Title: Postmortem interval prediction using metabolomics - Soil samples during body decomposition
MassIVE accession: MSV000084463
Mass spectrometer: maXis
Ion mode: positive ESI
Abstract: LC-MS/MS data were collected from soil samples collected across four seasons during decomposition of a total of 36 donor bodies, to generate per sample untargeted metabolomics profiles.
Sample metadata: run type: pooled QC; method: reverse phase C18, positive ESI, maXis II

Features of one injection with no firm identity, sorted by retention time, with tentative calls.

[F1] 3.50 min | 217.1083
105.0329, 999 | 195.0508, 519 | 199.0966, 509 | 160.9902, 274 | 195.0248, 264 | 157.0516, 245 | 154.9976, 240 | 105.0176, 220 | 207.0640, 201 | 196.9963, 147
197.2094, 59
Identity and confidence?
Mass differences fit H2O to 199.0966. Small ions: 105.0176 C3H5O4+.

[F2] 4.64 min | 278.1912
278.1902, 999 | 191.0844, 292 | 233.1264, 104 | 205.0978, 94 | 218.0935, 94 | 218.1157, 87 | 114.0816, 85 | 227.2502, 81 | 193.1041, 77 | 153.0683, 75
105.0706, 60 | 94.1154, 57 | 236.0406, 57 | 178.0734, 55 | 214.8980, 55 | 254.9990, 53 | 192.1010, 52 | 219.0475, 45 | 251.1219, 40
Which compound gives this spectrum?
Tentative composition C20H24N+. This scan alone may not settle the call.

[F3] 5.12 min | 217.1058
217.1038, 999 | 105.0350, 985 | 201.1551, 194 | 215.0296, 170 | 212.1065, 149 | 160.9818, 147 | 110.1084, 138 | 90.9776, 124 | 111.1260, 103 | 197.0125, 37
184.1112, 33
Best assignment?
Tentative formulas, best first: C10H17O5+, score 0.10.

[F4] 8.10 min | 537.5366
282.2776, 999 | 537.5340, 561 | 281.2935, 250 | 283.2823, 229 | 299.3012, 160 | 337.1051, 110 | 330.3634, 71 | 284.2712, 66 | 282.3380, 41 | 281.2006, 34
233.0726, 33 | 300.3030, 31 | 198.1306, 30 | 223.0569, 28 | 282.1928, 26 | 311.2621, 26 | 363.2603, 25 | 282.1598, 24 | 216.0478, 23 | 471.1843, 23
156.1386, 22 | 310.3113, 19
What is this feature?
Tentative formulas, best first: C34H69N2O2+, score 0.13.

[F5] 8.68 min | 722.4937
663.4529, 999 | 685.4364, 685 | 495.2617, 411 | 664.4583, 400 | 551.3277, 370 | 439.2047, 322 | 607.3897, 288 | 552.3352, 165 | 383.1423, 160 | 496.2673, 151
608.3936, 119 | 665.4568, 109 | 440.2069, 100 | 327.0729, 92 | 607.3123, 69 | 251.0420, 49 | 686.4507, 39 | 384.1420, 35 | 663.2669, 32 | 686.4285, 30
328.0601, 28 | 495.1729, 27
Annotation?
Tentative formulas, best first: C37H73NO10P+, score 0.17.
